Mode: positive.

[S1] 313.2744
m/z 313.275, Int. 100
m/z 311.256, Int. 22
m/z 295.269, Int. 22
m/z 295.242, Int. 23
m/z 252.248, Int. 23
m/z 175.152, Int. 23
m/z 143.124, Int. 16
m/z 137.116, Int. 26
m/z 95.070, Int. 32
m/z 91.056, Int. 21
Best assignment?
Tentative composition C19H37O3+. A better scan would help confirm this. RT = 6.8 min

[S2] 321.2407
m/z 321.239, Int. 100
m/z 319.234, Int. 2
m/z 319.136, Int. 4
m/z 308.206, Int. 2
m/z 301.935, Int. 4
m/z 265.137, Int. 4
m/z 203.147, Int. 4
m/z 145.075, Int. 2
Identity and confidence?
Composition C18H34NaO3+; not identified further. This ion alone may not settle the call. RT = 6.5 min

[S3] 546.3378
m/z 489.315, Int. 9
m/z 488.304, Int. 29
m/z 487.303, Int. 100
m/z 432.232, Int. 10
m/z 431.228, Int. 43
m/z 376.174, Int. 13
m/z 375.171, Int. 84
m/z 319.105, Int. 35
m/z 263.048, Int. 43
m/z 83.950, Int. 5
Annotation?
Ranked ion formulas (unconfirmed): C31H48NO7+ (78% of fragment height). RT = 6.9 min

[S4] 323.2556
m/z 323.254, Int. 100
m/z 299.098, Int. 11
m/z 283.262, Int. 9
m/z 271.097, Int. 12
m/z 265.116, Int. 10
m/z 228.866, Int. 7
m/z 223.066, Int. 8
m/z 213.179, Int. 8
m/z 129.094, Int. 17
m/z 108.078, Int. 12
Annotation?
Tentative composition C20H35O3+. A better scan would help confirm this. RT = 6.4 min

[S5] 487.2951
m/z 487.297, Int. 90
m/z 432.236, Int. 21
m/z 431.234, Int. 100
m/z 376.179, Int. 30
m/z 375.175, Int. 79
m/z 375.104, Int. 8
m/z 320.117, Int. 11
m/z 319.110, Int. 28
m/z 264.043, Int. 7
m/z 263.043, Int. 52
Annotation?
Neutral losses: C4H8 to 431.234. Fragments: 431.234 C25H36O4P+, 375.175 C21H28O4P+. Tentatively CC(C)(C)c1cc2c(c(C(C)(C)C)c1)OP(=O)(O)Oc1c(cc(C(C)(C)C)cc1C(C)(C)C)C2 (C29H43O4P, [M+H]+). Likely class: Organic phosphoric acids and derivatives. Confidence 0.55. RT = 6.9 min.
Candidates for C29H43O4P [M+H]+, with the chance of each: CC(C)(C)c1cc2c(c(C(C)(C)C)c1)OP(=O)(O)Oc1c(cc(C(C)(C)C)cc1C(C)(C)C)C2: 0.55 | COP1(=O)Oc2c(cc(C(C)(C)C)cc2C(C)(C)C)-c2cc(C(C)(C)C)cc(C(C)(C)C)c2O1: 0.03 | CC(C)(C)c1cc(C(C)(C)C)c2cc1Cc1cc(c(C(C)(C)C)cc1C(C)(C)C)OP(=O)(O)O2: 0.03 | other: 0.39

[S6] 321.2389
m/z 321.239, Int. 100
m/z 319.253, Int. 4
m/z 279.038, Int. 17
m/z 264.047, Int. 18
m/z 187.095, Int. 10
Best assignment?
Composition C18H34NaO3+; not identified further. This ion alone may not settle the call. RT = 7.3 min

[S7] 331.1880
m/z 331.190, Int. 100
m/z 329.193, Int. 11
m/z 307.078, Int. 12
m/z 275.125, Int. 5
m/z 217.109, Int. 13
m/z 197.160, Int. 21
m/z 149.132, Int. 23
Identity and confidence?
Neutral losses: C4H8 to 275.125. Tentative composition C20H27O4+. A better scan would help confirm this. RT = 6.3 min

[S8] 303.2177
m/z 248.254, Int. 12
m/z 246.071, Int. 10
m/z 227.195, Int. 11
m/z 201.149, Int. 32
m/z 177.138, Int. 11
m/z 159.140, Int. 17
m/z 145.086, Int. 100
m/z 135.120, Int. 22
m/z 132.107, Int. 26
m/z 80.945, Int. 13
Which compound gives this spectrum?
Tentatively dibutyl 2-butoxybutanedioate, CCCCOC(=O)CC(OCCCC)C(=O)OCCCC (C16H30O5, [M+H]+). A better scan would help confirm this. Confidence 0.63. RT = 6.8 min.
Candidates for C16H30O5 [M+H]+, with the chance of each: dibutyl 2-butoxybutanedioate, CCCCOC(=O)CC(OCCCC)C(=O)OCCCC: 0.63 | other: 0.37

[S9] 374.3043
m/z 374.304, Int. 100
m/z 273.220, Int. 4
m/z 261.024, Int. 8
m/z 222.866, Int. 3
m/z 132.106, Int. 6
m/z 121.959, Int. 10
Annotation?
Tentative composition C22H41NNaO2+. This ion alone may not settle the call. RT = 7.0 min

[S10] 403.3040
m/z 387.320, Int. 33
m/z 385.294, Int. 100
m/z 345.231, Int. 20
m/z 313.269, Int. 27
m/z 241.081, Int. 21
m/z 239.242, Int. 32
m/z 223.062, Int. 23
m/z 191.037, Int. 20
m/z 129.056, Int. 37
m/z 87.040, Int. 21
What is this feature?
Neutral losses: H2O to 385.294. Tentative composition C22H43O6+. Much of the strong signal is not assigned to this ion. RT = 6.9 min

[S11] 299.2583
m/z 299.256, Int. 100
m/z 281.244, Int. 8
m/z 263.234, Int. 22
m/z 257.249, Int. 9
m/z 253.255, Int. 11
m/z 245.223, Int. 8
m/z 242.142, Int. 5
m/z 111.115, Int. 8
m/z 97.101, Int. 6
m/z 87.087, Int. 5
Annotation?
Neutral losses: C2H2O to 257.249, CH2O2 to 253.255. Tentative composition C18H35O3+. RT = 6.6 min

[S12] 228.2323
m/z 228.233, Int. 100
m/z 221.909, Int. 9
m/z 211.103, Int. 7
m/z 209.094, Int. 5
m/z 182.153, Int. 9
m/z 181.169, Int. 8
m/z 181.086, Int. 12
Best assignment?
Tentative composition C14H30NO+. A better scan would help confirm this. RT = 6.4 min

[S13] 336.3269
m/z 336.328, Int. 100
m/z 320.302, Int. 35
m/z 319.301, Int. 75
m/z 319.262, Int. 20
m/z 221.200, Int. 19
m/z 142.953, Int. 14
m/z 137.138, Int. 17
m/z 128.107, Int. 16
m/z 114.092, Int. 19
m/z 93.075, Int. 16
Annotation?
Neutral losses: NH3 to 319.301. Tentative composition C22H42NO+. A better scan would help confirm this. RT = 6.8 min

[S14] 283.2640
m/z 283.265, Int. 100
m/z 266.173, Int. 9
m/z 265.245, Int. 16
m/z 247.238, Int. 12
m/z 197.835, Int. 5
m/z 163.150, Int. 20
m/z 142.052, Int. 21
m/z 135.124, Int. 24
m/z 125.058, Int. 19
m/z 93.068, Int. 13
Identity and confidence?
Tentative composition C18H35O2+. A better scan would help confirm this. RT = 6.9 min

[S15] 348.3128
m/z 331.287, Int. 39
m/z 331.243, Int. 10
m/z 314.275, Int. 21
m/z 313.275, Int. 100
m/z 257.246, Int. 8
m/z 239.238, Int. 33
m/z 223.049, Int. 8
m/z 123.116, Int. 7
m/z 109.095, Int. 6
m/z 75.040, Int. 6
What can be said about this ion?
Neutral losses: NH3 to 331.287, H2O + NH3 to 313.275. Tentatively the lipid MG 16:0 (C19H38O4, [M+NH4]+). A better scan would help confirm this. Confidence 0.60. RT = 7.2 min

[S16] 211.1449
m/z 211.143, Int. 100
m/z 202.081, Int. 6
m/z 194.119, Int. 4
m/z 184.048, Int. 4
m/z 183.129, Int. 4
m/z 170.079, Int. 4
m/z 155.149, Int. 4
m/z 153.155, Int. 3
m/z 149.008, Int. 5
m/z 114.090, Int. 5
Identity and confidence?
Neutral losses: NH3 to 194.119. Composition C11H19N2O2+; not identified further. A better scan would help confirm this. RT = 6.4 min

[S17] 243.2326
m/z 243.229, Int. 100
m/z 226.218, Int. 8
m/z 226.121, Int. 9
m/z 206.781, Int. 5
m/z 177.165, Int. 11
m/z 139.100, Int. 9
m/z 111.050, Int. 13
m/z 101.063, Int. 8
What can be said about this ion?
Tentative composition C15H31O2+. A better scan would help confirm this. RT = 7.3 min

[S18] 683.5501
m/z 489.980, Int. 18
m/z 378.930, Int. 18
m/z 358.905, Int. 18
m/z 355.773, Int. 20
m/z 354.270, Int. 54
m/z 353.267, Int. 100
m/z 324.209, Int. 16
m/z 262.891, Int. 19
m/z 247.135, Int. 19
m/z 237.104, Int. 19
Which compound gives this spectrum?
Tentative composition C38H76NaO8+. A better scan would help confirm this. RT = 7.3 min

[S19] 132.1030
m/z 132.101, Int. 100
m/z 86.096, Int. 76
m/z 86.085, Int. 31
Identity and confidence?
Ion C6H14NO2+, likely [M+H]+ of C6H13NO2; structure open. A better scan would help confirm this. Confidence 0.78. RT = 7.1 min.
Candidates for C6H13NO2 [M+H]+, with the chance of each: Isoleucine, CCC(C)C(N)C(=O)O: 0.24 | Leucine, CC(C)CC(N)C(=O)O: 0.04 | other: 0.72

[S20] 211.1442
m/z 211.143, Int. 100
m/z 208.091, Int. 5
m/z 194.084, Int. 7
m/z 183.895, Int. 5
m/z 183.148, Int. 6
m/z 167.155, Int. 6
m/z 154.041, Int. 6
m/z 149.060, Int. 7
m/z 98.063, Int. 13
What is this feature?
Neutral losses: CO to 183.148, CO2 to 167.155. Composition C11H19N2O2+; not identified further. A better scan would help confirm this. RT = 7.1 min

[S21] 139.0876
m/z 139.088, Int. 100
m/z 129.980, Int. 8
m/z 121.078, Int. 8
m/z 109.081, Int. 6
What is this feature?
Neutral losses: H2O to 121.078. Composition C7H11N2O+; not identified further. A better scan would help confirm this. RT = 6.5 min

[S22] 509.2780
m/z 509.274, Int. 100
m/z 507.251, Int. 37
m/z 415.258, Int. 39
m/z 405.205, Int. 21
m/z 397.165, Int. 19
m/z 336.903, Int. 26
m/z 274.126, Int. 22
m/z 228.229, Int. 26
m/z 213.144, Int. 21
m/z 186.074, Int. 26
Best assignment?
Tentative composition C29H43NaO4P+. This ion alone may not settle the call. Much of the strong signal is not assigned to this ion. RT = 7.0 min

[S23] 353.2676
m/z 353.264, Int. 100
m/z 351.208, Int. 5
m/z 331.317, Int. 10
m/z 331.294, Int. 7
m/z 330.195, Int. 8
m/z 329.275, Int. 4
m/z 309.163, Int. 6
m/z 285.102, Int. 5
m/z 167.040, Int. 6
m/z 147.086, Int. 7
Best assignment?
Composition C19H38NaO4+; not identified further. This ion alone may not settle the call. RT = 7.1 min

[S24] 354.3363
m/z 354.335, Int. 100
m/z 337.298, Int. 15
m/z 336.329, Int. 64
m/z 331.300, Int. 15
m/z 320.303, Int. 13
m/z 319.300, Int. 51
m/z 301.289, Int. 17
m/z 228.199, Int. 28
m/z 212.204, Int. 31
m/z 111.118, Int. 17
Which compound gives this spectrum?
Neutral losses: H2O + NH3 to 319.300. Tentative composition C22H44NO2+. Confidence 0.59. RT = 7.4 min

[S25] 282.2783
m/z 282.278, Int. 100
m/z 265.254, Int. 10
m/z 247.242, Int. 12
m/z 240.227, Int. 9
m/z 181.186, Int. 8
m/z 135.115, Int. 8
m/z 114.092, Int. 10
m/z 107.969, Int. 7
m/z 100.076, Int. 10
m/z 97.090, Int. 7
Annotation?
Neutral losses: NH3 to 265.254, H2O + NH3 to 247.242. Ion C18H36NO+, likely [M+H]+ of C18H35NO; structure open. RT = 7.3 min

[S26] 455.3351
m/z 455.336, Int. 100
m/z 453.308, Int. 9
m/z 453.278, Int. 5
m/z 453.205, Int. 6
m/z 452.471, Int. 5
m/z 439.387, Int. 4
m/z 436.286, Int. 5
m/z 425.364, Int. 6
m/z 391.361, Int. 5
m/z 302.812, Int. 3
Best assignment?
Tentative composition C24H48NaO6+. This ion alone may not settle the call. RT = 7.5 min

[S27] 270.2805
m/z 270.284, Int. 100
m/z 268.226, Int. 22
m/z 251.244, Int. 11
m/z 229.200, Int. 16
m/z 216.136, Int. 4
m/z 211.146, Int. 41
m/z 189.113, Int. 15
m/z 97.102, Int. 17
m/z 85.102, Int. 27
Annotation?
Small ions: 97.102 C7H13+, 85.102 C6H13+. RT = 7.4 min

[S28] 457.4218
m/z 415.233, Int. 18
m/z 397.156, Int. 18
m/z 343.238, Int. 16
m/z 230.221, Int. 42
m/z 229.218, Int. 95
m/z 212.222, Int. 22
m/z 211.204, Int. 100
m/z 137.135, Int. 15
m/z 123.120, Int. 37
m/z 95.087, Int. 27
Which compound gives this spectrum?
Tentative composition C28H57O4+. A better scan would help confirm this. RT = 7.0 min

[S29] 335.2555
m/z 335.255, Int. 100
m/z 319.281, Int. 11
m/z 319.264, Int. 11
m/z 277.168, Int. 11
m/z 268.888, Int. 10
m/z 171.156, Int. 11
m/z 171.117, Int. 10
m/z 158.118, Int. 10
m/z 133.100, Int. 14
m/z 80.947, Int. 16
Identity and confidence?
Tentative composition C19H36NaO3+. This ion alone may not settle the call. RT = 6.8 min

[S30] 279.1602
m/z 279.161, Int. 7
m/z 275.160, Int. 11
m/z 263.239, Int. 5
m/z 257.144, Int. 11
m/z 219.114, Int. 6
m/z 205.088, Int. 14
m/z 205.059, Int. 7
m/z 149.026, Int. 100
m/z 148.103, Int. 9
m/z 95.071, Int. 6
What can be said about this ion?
Tentative composition C16H23O4+. Much of the strong signal is not assigned to this ion. RT = 6.3 min

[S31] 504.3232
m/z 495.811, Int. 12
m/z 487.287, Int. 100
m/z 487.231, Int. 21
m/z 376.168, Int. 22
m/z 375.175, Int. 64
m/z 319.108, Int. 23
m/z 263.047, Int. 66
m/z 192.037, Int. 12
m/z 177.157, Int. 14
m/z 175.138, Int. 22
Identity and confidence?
Tentative composition C29H47NO4P+. This ion alone may not settle the call. Confidence 0.89. RT = 6.9 min

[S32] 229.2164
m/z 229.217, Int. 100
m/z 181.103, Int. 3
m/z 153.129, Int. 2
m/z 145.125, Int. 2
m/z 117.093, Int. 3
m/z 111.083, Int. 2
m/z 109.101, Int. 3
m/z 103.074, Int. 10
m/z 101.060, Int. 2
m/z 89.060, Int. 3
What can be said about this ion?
Fragments: 109.101 C8H13+, 103.074 C5H11O2+, 101.060 C5H9O2+. Tentative composition C14H29O2+. RT = 7.0 min

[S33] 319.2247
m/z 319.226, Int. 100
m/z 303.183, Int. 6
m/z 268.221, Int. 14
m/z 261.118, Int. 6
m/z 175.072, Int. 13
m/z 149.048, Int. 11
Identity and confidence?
Composition C18H32NaO3+; not identified further. This ion alone may not settle the call. RT = 6.3 min

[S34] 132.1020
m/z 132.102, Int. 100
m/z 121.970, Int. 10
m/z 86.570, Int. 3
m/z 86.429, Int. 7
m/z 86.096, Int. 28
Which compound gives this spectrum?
Neutral losses: CH2O2 to 86.096. Ion C6H14NO2+, likely [M+H]+ of C6H13NO2; structure open. Likely class: Carboxylic acids and derivatives. A better scan would help confirm this. Confidence 0.82. RT = 7.5 min.
Candidates for C6H13NO2 [M+H]+, with the chance of each: Isoleucine, CCC(C)C(N)C(=O)O: 0.27 | Leucine, CC(C)CC(N)C(=O)O: 0.04 | other: 0.69

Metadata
Organism: Staphylococcus hominis
Acquired on: maXis
Material: bacterial culture supernatant extract
Setting: healthy human skin isolate
Medium: Tryptic Soy Broth
Extract: methanol
Study: Staphylococcus healthy skin isolates
